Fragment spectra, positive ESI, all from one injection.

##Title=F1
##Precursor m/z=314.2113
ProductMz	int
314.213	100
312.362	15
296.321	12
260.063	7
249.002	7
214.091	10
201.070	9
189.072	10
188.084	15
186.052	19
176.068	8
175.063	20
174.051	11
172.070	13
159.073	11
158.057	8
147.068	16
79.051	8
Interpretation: Tentative composition C20H28NO2+. A better scan would help confirm this. It comes off at 7.0 min.

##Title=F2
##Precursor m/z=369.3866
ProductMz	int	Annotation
325.329	17
324.327	100	C21H42NO+ (C2H7N lost)
283.257	5
280.282	5
268.270	5
244.865	4
101.058	5
82.941	8
Interpretation: Tentatively Stearamidopropyl dimethylamine, CCCCCCCCCCCCCCCCCC(=O)NCCCN(C)C or a related isomer (C23H48N2O, [M+H]+). A better scan would help confirm this. It comes off at 7.0 min.
Structure candidates for C23H48N2O [M+H]+, most likely first: Stearamidopropyl dimethylamine, CCCCCCCCCCCCCCCCCC(=O)NCCCN(C)C: 0.64; not listed: 0.36

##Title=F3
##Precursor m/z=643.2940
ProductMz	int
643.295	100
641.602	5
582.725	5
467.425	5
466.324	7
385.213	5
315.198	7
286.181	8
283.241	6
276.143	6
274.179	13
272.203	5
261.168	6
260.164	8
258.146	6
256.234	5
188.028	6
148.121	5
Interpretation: Tentative composition C33H50NaO7P2+. This ion alone may not settle the call. It comes off at 7.1 min.

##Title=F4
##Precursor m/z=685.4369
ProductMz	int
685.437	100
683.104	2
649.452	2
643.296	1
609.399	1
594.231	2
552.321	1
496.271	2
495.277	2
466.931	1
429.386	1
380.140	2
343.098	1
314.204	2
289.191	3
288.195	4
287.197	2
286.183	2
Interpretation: Tentative composition C42H63NaO4P+. This ion alone may not settle the call. It comes off at 7.2 min.

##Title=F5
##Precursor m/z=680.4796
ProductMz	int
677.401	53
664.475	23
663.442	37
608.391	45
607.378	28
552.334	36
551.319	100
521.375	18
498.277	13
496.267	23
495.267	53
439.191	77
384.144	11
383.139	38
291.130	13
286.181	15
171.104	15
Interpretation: Tentative composition C42H67NO4P+. A better scan would help confirm this. It comes off at 7.4 min.

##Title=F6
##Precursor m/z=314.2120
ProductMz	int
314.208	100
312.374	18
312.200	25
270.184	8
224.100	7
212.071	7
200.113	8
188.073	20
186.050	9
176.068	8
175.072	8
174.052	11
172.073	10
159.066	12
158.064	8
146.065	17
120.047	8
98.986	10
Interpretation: Tentative composition C20H28NO2+. A better scan would help confirm this. It comes off at 7.6 min.

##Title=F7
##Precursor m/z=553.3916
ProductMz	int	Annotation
553.387	14	C30H58NaO5S+ precursor
551.625	4
550.620	7
315.179	6
314.184	15
313.181	100
263.196	9	C15H28NaO2+
Interpretation: C30H58NaO5S+; most likely C30H58O5S as [M+Na]+. No structure assigned. It comes off at 7.7 min.
Structure candidates for C30H58O5S [M+Na]+, most likely first: Didodecyl 3,3'-sulphinylbispropionate, CCCCCCCCCCCCOC(=O)CC[S+]([O-])CCC(=O)OCCCCCCCCCCCC: 0.37; not listed: 0.63

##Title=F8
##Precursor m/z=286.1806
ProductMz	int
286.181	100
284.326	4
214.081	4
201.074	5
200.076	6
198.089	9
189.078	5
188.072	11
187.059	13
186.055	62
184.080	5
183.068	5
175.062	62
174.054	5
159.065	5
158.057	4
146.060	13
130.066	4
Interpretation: Reads as calcium adduct ion (CaC15H29NNa+). It comes off at 7.7 min.

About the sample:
Species: Pseudomonas aeruginosa
Mass spectrometer: microTOF LC
Preparation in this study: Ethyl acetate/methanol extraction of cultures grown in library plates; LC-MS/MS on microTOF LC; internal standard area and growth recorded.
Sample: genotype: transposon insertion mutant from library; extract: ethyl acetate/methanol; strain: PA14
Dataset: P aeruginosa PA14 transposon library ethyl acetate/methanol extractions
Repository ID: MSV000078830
